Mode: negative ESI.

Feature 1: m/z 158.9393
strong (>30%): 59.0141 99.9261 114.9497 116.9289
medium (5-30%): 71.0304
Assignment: Reads as inorganic or metal-containing ion. It comes off at 12.3 min. Energy setting: 77.

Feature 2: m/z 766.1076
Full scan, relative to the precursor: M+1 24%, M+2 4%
strong (>30%): 134.0477 [C5H4N5- deprotonated adenine] 158.9259 272.9570 328.0437 339.0785 408.0131 419.0443 686.1451
medium (5-30%): 96.9704 [H2O4P- dihydrogen phosphate] 171.1871 [C10H23N2-] 317.1365 426.0244 437.0555 508.1196 731.8649
Assignment: [M-H]- of C21H36N7O16P3S, probably Coenzyme a, CC(C)(COP(=O)(O)OP(=O)(O)OCC1OC(n2cnc3c(N)ncnc32)C(O)C1OP(=O)(O)O)C(O)C(=O)NCCC(=O)NCCS. Likely class: Purine nucleotides. It comes off at 12.3 min. Energy setting: 77.
Candidates for C21H36N7O16P3S [M-H]-, with the chance of each: Coenzyme a, CC(C)(COP(=O)(O)OP(=O)(O)OCC1OC(n2cnc3c(N)ncnc32)C(O)C1OP(=O)(O)O)C(O)C(=O)NCCC(=O)NCCS: 75%; something else: 25%

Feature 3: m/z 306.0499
strong (>30%): 78.9591 [O3P-] 143.0464 [C5H7N2O3-]
medium (5-30%): 50.8993 57.0163 64.8831 96.9698 [H2O4P-] 128.0358 [C5H6NO3-]
Assignment: Tentatively 2'-deoxycytidine 5'-monophosphate, Nc1ccn(C2CC(O)C(COP(=O)(O)O)O2)c(=O)n1 or a related isomer (C9H14N3O7P, [M-H]-). The spectrum may be mixed. It comes off at 12.3 min. Energy setting: 77.
Candidates for C9H14N3O7P [M-H]-, with the chance of each: 2'-deoxycytidine 5'-monophosphate, Nc1ccn(C2CC(O)C(COP(=O)(O)O)O2)c(=O)n1: 36%; something else: 64%

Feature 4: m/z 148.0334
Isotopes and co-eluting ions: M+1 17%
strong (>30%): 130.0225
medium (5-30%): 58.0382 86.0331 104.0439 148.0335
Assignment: The ion is C5H7O5-. What was isolated is the M+1 isotope of that ion. It comes off at 12.3 min. Energy setting: 77.

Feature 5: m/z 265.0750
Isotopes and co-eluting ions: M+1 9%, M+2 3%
strong (>30%): 59.0139 [C2H3O2-] 77.0400 [C6H5-]
medium (5-30%): 158.8241 238.0421
Assignment: Ion formula probably C10H17O6S-. This scan alone may not settle the call. It comes off at 12.3 min. Energy setting: 77.

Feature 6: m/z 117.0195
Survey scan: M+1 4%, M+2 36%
strong (>30%): 73.0296 [C3H5O2- (CO2 lost)] 99.9259 117.0196 [C4H5O4- (precursor)]
medium (5-30%): 99.0089 [C4H3O3- (H2O lost)]
Assignment: [M-H]- of C4H6O4; best candidate, uncertain: Succinic acid, O=C(O)CCC(=O)O. It comes off at 12.4 min. Energy setting: 77.
Candidates for C4H6O4 [M-H]-, with the chance of each: Succinic acid, O=C(O)CCC(=O)O: 60%; something else: 40%

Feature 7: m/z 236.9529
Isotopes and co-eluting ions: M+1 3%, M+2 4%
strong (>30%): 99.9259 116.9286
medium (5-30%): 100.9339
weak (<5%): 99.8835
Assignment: Reads as inorganic or metal-containing ion. This scan alone may not settle the call. It comes off at 12.4 min. Energy setting: 77.

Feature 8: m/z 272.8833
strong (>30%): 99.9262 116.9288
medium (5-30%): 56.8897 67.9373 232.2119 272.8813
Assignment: Reads as inorganic or metal-containing ion. It comes off at 12.4 min. Energy setting: 77.

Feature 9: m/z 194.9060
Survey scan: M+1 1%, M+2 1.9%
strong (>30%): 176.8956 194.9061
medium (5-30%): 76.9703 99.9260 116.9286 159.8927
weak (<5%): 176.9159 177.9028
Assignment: Reads as inorganic or metal-containing ion. It comes off at 12.4 min. Energy setting: 77.

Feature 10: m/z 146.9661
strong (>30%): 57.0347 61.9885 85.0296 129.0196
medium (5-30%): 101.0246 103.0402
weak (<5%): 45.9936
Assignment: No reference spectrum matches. No confident formula. The spectrum may be mixed. It comes off at 12.4 min. Energy setting: 77.

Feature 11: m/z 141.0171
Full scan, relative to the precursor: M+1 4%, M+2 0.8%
strong (>30%): 59.0139 [C2H3O2- (C2H3NaO2 lost)]
Assignment: Ion formula probably C4H6NaO4-. Another ion of the same compound would help confirm this. It comes off at 12.4 min. Energy setting: 77.

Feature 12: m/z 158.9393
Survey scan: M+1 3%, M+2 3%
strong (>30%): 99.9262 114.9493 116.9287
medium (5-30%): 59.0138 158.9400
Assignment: Reads as inorganic or metal-containing ion. It comes off at 12.4 min. Energy setting: 77.

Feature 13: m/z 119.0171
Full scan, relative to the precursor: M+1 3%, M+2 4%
strong (>30%): 76.9703 [CHO2S- (C3H6 lost)] 119.0170 [C4H7O2S- (precursor)]
medium (5-30%): 59.9675 60.9753 [CHOS- (C3H6O lost)] 101.0065 [C4H5OS- (H2O lost)]
Assignment: Ion formula probably C4H7O2S-. Likely class: Sulfonyls. It comes off at 12.4 min. Energy setting: 77.

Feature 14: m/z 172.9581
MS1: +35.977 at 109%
strong (>30%): 76.9703 [CHO2S- (CH4O3S lost)] 154.9472 [C2H3O4S2- (H2O lost)]
medium (5-30%): 79.9300 130.0341
Assignment: Ion formula probably C2H5O5S2-. This scan alone may not settle the call. It comes off at 12.4 min. Energy setting: 77.

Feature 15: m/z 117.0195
strong (>30%): 73.0296 [C3H5O2- (CO2 lost)] 99.9259 117.0197 [C4H5O4- (precursor)]
medium (5-30%): 99.0089 [C4H3O3- (H2O lost)]
weak (<5%): 40.9792 91.9268
Assignment: [M-H]- of C4H6O4; best candidate, uncertain: Succinic acid, O=C(O)CCC(=O)O. The spectrum may be mixed. It comes off at 12.4 min. Energy setting: 77.
Candidates for C4H6O4 [M-H]-, with the chance of each: Succinic acid, O=C(O)CCC(=O)O: 60%; something else: 40%

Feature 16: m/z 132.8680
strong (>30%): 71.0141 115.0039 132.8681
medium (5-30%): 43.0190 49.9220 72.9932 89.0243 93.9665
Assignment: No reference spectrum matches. No confident formula. The spectrum may be mixed. It comes off at 12.4 min. Energy setting: 77.

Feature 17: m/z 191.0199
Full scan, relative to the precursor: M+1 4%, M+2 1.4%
strong (>30%): 87.0089 [C3H3O3-] 111.0090 [C5H3O3- (CH4O4 lost)]
medium (5-30%): 57.0348 [C3H5O-] 82.9868 85.0295 [C4H5O2-] 140.1243 191.0206 [C6H7O7- (precursor)]
Assignment: [M-H]- of C6H8O7; best candidate, uncertain: Citric acid, O=C(O)CC(O)(CC(=O)O)C(=O)O. Likely class: Carboxylic acids and derivatives. It comes off at 12.4 min. Energy setting: 77.
Candidates for C6H8O7 [M-H]-, with the chance of each: Citric acid, O=C(O)CC(O)(CC(=O)O)C(=O)O: 51%; something else: 49%

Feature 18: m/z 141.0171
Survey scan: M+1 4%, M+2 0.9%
strong (>30%): 59.0139 [C2H3O2- (C2H3NaO2 lost)]
Assignment: Ion formula probably C4H6NaO4-. Another ion of the same compound would help confirm this. It comes off at 12.4 min. Energy setting: 77.

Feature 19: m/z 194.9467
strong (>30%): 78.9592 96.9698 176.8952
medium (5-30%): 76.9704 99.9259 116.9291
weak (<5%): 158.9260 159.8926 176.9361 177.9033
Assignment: Reads as inorganic or metal-containing ion. The spectrum may be mixed. It comes off at 12.4 min. Energy setting: 77.

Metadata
Species: Escherichia coli
Mass spectrometer: Thermo Orbitrap Exploris 240
Sample metadata: dose: 4x MIC; time: 0 h; material: bacterial cell pellet; strain: clinical isolate
Study: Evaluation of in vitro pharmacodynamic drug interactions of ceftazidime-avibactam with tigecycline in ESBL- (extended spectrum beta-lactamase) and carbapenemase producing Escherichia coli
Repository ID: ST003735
